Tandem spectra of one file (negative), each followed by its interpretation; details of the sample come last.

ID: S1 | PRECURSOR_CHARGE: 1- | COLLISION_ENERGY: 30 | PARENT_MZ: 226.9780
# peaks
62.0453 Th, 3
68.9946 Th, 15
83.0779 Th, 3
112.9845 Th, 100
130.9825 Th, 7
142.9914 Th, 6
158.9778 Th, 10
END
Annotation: Reads as inorganic or metal-containing ion. Eluted at 914 s.

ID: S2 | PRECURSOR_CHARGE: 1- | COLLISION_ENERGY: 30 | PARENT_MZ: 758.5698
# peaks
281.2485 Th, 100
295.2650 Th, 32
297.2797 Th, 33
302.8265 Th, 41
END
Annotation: Likely the lipid PE 37:1 (C42H82NO8P, [M-H]-). Eluted at 917 s.

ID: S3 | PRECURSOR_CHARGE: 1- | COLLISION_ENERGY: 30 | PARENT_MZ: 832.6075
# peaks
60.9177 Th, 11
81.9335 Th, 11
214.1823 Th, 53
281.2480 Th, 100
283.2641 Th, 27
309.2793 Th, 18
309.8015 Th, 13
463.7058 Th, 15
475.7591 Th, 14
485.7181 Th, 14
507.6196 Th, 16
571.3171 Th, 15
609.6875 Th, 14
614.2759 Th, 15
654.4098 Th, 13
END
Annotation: Fragments: 309.2793 C20H37O2-, 283.2641 C18H35O2-, 281.2480 C18H33O2-. Likely the lipid PC 36:1 (C44H86NO8P, [M+HCOO]-). Eluted at 917 s.

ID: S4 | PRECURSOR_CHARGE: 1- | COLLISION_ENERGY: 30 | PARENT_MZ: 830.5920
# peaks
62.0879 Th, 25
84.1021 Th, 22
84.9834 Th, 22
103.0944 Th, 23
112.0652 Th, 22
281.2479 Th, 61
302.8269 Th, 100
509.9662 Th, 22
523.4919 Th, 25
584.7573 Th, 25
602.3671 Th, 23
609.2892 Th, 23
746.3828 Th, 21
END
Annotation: Best ion formula, uncertain: C45H85NO10P-. Much of the strong signal is not assigned to this ion. Eluted at 918 s.

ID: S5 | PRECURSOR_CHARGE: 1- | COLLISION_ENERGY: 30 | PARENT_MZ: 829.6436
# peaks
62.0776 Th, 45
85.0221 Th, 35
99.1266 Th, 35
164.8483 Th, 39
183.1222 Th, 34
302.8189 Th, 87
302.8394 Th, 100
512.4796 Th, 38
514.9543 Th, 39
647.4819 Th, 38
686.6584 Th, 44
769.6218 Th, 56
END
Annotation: Losses from the precursor: C2H4O2 to 769.6218. Best ion formula, uncertain: C46H90N2O8P-. Much of the strong signal is not assigned to this ion. Eluted at 918 s.

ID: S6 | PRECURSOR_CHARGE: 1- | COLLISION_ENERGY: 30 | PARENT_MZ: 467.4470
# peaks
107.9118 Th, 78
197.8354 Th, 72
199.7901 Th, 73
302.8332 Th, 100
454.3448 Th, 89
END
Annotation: Best ion formula, uncertain: C30H59O3-. Much of the strong signal is not assigned to this ion. Eluted at 919 s.

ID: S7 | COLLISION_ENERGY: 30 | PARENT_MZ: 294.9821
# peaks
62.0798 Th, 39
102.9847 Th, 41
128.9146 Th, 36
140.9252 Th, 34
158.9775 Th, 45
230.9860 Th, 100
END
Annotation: Reads as inorganic or metal-containing ion. Eluted at 921 s.

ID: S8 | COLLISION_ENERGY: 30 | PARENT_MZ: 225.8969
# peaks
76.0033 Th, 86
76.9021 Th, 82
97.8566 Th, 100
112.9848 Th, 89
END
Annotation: Reads as inorganic or metal-containing ion. Eluted at 922 s.

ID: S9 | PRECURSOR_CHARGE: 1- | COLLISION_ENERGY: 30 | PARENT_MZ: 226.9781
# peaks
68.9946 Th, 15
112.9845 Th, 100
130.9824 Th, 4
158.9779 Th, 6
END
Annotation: Reads as inorganic or metal-containing ion. This scan alone may not settle the call. Eluted at 924 s.

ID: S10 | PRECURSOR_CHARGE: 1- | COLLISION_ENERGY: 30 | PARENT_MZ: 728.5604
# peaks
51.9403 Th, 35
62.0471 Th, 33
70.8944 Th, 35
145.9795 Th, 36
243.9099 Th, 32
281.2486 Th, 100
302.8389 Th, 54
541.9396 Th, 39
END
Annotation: Best ion formula, uncertain: C41H79NO7P-. Much of the strong signal is not assigned to this ion. Eluted at 926 s.

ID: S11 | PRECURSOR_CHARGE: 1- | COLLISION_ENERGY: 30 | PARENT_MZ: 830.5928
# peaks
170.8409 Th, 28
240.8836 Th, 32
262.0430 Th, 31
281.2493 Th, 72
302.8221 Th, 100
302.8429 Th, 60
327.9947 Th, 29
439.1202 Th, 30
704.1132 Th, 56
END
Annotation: Best ion formula, uncertain: C45H85NO10P-. This scan alone may not settle the call. Much of the strong signal is not assigned to this ion. Eluted at 928 s.

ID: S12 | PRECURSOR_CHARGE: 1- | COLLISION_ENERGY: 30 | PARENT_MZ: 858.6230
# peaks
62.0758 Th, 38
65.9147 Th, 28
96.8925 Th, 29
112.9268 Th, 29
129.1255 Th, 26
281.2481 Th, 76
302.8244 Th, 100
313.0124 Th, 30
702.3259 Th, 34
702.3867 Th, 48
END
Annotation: Fragments: 313.0124 C12H10O8P-, 281.2481 C18H33O2-. Best ion formula, uncertain: C47H89NO10P-. Much of the strong signal is not assigned to this ion. Eluted at 929 s.

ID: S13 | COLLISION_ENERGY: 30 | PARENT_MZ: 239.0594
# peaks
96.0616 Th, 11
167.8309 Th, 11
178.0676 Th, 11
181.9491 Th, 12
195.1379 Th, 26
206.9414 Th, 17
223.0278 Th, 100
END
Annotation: Tentative formulas, best first: C8H15O6S- (score 0.10, explains 31%). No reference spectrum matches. Eluted at 930 s.

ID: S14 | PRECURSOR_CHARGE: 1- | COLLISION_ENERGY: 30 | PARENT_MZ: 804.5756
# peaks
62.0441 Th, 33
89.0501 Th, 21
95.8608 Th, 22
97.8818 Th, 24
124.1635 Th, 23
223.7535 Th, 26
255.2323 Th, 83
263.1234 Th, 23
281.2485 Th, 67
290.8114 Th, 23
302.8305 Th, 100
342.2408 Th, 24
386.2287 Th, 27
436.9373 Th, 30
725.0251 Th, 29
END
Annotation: Best ion formula, uncertain: C43H83NO10P-. Much of the strong signal is not assigned to this ion. Eluted at 931 s.

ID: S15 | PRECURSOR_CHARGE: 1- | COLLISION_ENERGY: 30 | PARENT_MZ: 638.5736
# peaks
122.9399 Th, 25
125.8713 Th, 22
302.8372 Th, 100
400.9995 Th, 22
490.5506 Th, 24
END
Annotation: Reads as inorganic or metal-containing ion. Eluted at 932 s.

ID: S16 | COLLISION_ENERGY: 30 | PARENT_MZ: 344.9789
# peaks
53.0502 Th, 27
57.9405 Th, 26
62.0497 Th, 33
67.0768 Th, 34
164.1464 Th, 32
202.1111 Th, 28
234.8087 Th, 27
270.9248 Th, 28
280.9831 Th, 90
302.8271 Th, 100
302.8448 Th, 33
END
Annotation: Reads as inorganic or metal-containing ion. This scan alone may not settle the call. Eluted at 933 s.

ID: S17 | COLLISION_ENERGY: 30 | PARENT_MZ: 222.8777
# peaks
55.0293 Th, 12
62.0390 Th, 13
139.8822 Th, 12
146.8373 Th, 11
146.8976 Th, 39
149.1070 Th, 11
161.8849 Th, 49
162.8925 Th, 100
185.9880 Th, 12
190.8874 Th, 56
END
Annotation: Reads as inorganic or metal-containing ion. Eluted at 936 s.

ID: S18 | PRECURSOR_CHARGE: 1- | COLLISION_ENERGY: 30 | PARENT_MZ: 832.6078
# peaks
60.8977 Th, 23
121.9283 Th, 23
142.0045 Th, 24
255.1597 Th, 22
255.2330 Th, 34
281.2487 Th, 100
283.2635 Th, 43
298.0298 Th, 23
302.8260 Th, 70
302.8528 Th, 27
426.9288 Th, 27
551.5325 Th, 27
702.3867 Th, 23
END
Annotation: Peaks explained: 283.2635 C18H35O2-, 281.2487 C18H33O2-, 255.2330 C16H31O2-, 255.1597 C14H23O4-. Best ion formula, uncertain: C45H87NO10P-. Eluted at 938 s.

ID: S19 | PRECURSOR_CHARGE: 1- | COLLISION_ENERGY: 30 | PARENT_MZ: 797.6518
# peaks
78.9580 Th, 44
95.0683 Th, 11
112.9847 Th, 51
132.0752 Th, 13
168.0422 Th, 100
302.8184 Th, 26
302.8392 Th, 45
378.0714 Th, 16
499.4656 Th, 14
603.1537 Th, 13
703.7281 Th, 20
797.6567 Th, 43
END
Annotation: Composition C46H90N2O6P-; not identified further. Another ion of the same compound would help confirm this. Eluted at 940 s.

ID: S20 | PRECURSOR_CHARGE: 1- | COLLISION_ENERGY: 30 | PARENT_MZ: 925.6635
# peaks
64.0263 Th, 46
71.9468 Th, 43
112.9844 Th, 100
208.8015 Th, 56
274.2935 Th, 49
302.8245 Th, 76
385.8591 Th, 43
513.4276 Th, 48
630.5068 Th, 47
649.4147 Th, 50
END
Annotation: Composition C49H95N2NaO10P-; not identified further. Another ion of the same compound would help confirm this. Much of the strong signal is not assigned to this ion. Eluted at 940 s.

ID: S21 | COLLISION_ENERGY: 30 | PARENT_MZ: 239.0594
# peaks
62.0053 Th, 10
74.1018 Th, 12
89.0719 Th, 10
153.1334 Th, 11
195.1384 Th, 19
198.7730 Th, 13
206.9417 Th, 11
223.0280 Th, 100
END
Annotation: Tentative formulas, best first: C11H12ClN2O2- (score 0.51, explains 38%); C8H15O6S- (score 0.11, explains 29%). The first would be C11H13ClN2O2 as [M-H]-. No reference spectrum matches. Eluted at 941 s.

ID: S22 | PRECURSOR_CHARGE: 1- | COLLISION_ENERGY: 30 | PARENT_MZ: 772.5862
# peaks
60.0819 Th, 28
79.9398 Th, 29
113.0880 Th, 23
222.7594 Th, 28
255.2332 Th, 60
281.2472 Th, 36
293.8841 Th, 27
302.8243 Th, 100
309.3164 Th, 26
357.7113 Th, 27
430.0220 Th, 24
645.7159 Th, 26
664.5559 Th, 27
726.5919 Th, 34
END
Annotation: Fragment formulas: 309.3164 C21H41O-, 255.2332 C16H31O2-, 60.0819 C3H10N-. Best ion formula, uncertain: C43H83NO8P-. Much of the strong signal is not assigned to this ion. Eluted at 942 s.

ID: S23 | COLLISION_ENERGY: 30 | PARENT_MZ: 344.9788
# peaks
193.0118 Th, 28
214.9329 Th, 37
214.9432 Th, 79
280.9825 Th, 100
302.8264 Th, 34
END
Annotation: Reads as inorganic or metal-containing ion. Eluted at 943 s.

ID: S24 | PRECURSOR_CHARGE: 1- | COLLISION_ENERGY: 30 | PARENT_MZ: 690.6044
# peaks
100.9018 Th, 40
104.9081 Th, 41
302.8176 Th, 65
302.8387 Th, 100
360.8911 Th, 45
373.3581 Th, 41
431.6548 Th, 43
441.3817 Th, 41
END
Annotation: Reads as inorganic or metal-containing ion. Eluted at 947 s.

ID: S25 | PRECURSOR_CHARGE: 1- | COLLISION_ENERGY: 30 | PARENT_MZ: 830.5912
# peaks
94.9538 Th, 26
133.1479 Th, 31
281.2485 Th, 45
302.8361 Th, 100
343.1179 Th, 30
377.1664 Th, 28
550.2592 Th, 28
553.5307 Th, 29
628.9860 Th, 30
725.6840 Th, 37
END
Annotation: Fragment formulas: 343.1179 C19H19O6-, 281.2485 C18H33O2-. Best ion formula, uncertain: C45H85NO10P-. Much of the strong signal is not assigned to this ion. Eluted at 948 s.

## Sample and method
Acquired on: Thermo Q Exactive HF-X Orbitrap
Method: data-dependent MS2, negative mode
Run type: pooled QC
Run details: material: Hep3B Cells; chromatography: Reversed phase; Thermo Accucore C30 (150 x 2.1mm,2.6um)
Project: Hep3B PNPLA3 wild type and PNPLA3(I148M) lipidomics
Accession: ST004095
